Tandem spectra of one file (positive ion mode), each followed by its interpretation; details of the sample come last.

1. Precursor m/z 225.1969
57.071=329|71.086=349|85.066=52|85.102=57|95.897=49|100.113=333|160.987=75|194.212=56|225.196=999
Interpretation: Low-mass fragments fit 100.113 C6H14N+, 85.102 C6H13+, 71.086 C5H11+, 57.071 C4H9+. Retention time: 2848 s.

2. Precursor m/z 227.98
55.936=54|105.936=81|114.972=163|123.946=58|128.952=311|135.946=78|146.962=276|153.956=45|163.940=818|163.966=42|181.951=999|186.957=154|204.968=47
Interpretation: Reads as inorganic or metal-containing ion. Estimated probability 0.80. Retention time: 2849 s.

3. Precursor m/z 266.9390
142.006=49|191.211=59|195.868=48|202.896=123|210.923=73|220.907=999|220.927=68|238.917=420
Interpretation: Reads as inorganic or metal-containing ion. Estimated probability 0.80. Retention time: 2849 s.

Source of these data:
Species: Streptomyces coelicolor
MS platform: Diones UltiMate 3000
Preparation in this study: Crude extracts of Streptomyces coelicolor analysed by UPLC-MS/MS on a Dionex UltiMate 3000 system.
Data set: Streptomyces data August 2019
